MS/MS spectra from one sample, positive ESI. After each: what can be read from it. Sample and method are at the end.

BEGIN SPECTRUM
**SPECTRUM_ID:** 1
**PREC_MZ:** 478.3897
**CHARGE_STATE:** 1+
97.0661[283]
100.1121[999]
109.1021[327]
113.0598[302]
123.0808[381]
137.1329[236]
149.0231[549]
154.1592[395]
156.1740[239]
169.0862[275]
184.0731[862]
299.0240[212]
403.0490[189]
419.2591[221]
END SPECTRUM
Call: Low-mass fragments fit 154.1592 C10H20N+, 137.1329 C10H17+, 123.0808 C8H11O+, 113.0598 C6H9O2+, 109.1021 C8H13+, 100.1121 C6H14N+. Eluted at 47.1 min.

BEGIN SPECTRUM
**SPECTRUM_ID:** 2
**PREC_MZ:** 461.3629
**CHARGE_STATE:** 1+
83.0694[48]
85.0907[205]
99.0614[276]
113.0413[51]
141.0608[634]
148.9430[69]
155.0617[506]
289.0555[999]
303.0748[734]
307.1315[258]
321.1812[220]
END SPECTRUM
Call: Ion formula probably C29H49O4+. This ion alone may not settle the call. Some main peaks are unassigned, so the spectrum may be mixed. Eluted at 46.1 min.

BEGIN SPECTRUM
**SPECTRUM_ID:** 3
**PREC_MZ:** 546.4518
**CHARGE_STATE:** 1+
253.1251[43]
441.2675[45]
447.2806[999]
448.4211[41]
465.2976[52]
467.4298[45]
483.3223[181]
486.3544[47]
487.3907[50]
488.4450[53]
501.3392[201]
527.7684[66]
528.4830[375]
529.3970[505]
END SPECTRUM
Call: Ion formula probably C34H60NO4+. This scan alone may not settle the call. Some main peaks are unassigned, so the spectrum may be mixed. Eluted at 46.1 min.

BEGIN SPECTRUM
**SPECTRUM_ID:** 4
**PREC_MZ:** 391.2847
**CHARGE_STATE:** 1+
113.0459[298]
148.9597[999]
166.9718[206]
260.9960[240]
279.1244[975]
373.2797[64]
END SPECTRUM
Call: Ion formula probably C24H39O4+. This scan alone may not settle the call. Some main peaks are unassigned, so the spectrum may be mixed. Eluted at 45.7 min.

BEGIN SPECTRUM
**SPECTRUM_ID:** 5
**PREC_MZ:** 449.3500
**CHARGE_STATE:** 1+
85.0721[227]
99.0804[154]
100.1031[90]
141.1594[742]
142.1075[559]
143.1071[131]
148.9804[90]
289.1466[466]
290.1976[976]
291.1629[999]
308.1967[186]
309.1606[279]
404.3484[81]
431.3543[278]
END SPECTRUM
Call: Low-mass fragments fit 143.1071 C8H15O2+. Eluted at 45.5 min.

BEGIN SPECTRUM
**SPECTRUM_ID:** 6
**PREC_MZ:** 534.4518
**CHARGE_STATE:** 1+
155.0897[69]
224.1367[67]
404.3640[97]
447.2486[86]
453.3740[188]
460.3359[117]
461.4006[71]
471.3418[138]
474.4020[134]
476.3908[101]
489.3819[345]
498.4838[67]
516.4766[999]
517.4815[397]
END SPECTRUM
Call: Ion formula probably C33H60NO4+. Some main peaks are unassigned, so the spectrum may be mixed. Eluted at 45.9 min.

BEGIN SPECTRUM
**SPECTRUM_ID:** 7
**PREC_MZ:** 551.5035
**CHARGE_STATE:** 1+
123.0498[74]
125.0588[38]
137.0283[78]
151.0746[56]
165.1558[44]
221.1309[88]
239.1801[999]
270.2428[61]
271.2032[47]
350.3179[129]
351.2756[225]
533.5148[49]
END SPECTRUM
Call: Ranked ion formulas (unconfirmed): C35H67O4+ (score 0.22, explains 30%). Eluted at 47.2 min.

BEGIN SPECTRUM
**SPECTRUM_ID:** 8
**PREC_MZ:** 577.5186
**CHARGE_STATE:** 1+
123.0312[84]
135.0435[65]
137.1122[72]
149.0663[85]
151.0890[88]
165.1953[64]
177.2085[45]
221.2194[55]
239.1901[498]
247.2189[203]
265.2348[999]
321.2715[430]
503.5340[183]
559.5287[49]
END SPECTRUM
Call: The ion is C37H69O4+. This scan alone may not settle the call. Eluted at 47.0 min.

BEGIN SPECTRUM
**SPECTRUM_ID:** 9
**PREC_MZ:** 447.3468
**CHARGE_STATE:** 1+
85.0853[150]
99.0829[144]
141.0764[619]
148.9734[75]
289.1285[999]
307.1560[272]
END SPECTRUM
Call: Ion formula probably C28H47O4+. Some main peaks are unassigned, so the spectrum may be mixed. Eluted at 46.4 min.

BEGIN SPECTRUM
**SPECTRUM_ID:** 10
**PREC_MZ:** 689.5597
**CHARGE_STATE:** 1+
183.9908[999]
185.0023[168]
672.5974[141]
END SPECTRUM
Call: Ion formula probably C38H78N2O6P+. This scan alone may not settle the call. Eluted at 46.6 min.

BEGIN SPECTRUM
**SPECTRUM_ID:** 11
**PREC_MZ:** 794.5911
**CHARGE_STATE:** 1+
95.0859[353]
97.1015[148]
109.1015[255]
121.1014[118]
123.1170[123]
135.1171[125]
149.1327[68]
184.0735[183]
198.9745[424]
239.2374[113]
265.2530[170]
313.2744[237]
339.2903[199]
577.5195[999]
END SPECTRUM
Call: Ion formula probably C42H85NO10P+. Eluted at 47.1 min.
Fragment ions: 577.5195 = C37H69O4+; 339.2903 = C21H39O3+; 313.2744 = C19H37O3+; 265.2530 = C18H33O+; 239.2374 = C16H31O+; 184.0735 = C5H15NO4P+; 149.1327 = C11H17+; 135.1171 = C10H15+; 123.1170 = C9H15+; 121.1014 = C9H13+; 109.1015 = C8H13+; 97.1015 = C7H13+; 95.0859 = C7H11+

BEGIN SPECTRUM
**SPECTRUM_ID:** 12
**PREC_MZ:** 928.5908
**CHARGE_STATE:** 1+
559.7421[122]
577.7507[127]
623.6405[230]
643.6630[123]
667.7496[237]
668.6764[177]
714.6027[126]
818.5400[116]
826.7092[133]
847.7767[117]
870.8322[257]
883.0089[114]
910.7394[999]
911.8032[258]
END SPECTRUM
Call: Ion formula probably C49H87NO13P+. Some main peaks are unassigned, so the spectrum may be mixed. Eluted at 46.5 min.

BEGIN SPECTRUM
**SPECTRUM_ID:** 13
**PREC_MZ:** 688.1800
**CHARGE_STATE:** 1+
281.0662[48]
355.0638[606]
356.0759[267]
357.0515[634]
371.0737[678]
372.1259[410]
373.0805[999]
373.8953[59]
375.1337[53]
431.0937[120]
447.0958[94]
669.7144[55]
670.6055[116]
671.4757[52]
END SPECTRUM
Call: Reads as siloxane background ion. This scan alone may not settle the call. Eluted at 45.8 min.

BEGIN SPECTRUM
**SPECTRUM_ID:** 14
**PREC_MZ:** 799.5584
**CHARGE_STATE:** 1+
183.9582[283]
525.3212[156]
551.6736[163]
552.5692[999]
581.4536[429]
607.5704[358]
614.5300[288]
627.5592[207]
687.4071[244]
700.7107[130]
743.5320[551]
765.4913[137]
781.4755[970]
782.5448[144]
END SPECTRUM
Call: Ion formula probably C43H80N2O9P+. This ion alone may not settle the call. Eluted at 46.6 min.

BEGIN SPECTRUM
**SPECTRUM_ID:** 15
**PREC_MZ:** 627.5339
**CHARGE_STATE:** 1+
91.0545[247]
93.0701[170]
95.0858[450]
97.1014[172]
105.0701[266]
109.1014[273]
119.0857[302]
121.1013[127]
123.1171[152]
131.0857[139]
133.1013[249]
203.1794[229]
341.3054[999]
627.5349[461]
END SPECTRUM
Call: Ion formula probably C41H71O4+. Eluted at 47.2 min.
Fragment ions: 627.5349 = precursor; 341.3054 = C21H41O3+; 203.1794 = C15H23+; 133.1013 = C10H13+; 131.0857 = C10H11+; 123.1171 = C9H15+; 121.1013 = C9H13+; 119.0857 = C9H11+; 109.1014 = C8H13+; 105.0701 = C8H9+; 97.1014 = C7H13+; 95.0858 = C7H11+; 93.0701 = C7H9+; 91.0545 = C7H7+

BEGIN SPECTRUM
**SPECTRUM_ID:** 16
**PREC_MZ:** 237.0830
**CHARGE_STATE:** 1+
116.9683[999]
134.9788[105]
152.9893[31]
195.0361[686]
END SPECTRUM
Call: Reads as calcium adduct ion (CaC8H21O3S+). Eluted at 46.4 min.

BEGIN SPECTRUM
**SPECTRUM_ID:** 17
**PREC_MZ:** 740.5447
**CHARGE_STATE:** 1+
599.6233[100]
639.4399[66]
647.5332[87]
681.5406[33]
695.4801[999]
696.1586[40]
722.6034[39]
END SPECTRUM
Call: Ion formula probably C38H79NO10P+. This ion alone may not settle the call. Eluted at 46.2 min.

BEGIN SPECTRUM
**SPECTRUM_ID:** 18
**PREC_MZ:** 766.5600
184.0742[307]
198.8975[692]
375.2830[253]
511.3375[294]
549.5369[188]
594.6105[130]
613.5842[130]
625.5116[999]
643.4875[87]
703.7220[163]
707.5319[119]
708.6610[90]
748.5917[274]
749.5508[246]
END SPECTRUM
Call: Ion formula probably C40H81NO10P+. Eluted at 47.0 min.

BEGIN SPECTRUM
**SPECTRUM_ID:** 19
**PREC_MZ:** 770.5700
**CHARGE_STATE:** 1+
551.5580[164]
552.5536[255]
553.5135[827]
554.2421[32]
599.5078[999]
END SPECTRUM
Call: Likely the lipid PE 38:3 (C43H80NO8P, [M+H]+). This scan alone may not settle the call. Eluted at 46.7 min.
Fragment ions: 599.5078 = C42H65NO+•; 552.5536 = C39H70N+; 551.5580 = C40H71+

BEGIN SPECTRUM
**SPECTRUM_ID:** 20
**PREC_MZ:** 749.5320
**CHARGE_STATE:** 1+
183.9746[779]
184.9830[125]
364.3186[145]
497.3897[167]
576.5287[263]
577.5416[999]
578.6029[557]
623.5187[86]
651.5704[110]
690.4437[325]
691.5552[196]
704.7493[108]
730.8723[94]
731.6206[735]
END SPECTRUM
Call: Ion formula probably C40H78O10P+. This scan alone may not settle the call. Eluted at 47.2 min.

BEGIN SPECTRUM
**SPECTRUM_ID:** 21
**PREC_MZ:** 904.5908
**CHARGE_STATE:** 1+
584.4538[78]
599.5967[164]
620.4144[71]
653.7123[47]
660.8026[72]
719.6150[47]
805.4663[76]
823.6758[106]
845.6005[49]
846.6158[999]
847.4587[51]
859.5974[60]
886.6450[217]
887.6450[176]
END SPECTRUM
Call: Ion formula probably C47H87NO13P+. Some main peaks are unassigned, so the spectrum may be mixed. Eluted at 47.2 min.

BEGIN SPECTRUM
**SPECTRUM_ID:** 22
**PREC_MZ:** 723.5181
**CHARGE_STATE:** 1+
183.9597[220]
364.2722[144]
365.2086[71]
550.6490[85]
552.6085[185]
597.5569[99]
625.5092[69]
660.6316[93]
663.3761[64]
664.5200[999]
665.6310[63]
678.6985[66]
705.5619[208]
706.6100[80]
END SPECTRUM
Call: Ion formula probably C38H76O10P+. This ion alone may not settle the call. Some main peaks are unassigned, so the spectrum may be mixed. Eluted at 46.3 min.

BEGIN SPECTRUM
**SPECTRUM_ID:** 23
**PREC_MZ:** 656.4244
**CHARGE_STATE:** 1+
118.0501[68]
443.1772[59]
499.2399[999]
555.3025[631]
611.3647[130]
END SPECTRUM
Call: Low-mass fragments fit 118.0501 C4H8NO3+. Ranked ion formulas (unconfirmed): C31H62NO13+ (score 0.17, explains 100%). Eluted at 45.7 min.

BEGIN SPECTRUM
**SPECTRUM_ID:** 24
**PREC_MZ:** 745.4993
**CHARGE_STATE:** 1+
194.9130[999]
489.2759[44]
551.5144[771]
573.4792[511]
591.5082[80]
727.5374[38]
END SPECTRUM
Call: Ion formula probably C38H75NaO10P+. Eluted at 46.3 min.

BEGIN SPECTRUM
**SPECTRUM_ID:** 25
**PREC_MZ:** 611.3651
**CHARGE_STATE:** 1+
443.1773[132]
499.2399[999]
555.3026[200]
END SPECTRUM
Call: Ion formula probably C40H52O3P+. Eluted at 47.0 min.
Chance of each structure for C40H51O3P [M+H]+: CC(C)(C)c1ccc(OP(Oc2ccc(-c3ccccc3)cc2)Oc2ccc(C(C)(C)C)cc2C(C)(C)C)c(C(C)(C)C)c1 (in silico) (0.10); other (0.90)
Fragment ions: 555.3026 = C36H44O3P+ (C4H8 lost); 499.2399 = C32H36O3P+ (C8H16 lost); 443.1773 = C28H28O3P+ (C12H24 lost)

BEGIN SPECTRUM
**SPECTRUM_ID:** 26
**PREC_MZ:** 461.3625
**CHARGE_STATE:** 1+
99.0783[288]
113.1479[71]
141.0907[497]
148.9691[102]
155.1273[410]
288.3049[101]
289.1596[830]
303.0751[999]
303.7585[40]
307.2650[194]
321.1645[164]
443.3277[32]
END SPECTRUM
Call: The ion is C29H49O4+. This scan alone may not settle the call. Some main peaks are unassigned, so the spectrum may be mixed. Eluted at 47.2 min.

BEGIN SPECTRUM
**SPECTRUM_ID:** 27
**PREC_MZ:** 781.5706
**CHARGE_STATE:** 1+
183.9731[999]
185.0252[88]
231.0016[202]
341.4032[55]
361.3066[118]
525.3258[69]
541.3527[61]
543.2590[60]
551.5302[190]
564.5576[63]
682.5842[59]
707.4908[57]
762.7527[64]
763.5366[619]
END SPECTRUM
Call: Ion formula probably C40H82N2O10P+. Eluted at 46.4 min.
Fragment ions: 541.3527 = C26H54O9P+; 361.3066 = C19H41N2O4+; 231.0016 = C3H8N2O8P+

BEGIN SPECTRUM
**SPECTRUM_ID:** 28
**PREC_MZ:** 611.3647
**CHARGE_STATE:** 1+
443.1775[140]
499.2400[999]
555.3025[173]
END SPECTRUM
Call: Ion formula probably C40H52O3P+. Class: Benzene and substituted derivatives. Eluted at 45.6 min.
Chance of each structure for C40H51O3P [M+H]+: CC(C)(C)c1ccc(OP(Oc2ccc(-c3ccccc3)cc2)Oc2ccc(C(C)(C)C)cc2C(C)(C)C)c(C(C)(C)C)c1 (in silico) (0.10); other (0.90)
Fragment ions: 555.3025 = C36H44O3P+ (C4H8 lost); 499.2400 = C32H36O3P+ (C8H16 lost); 443.1775 = C28H28O3P+ (C12H24 lost)

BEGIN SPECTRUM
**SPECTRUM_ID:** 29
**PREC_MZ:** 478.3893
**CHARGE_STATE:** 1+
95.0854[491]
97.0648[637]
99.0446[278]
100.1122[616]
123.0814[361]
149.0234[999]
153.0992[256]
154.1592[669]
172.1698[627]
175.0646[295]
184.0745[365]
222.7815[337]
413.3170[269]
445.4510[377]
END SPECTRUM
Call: Low-mass fragments fit 154.1592 C10H20N+, 123.0814 C8H11O+, 100.1122 C6H14N+, 99.0446 C5H7O2+, 95.0854 C7H11+. Eluted at 46.0 min.

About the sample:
Source: Mus musculus
MS platform: LTQ Orbitrap Velos
Time: 4 days
Method: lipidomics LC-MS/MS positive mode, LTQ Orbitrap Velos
Material: lung
Data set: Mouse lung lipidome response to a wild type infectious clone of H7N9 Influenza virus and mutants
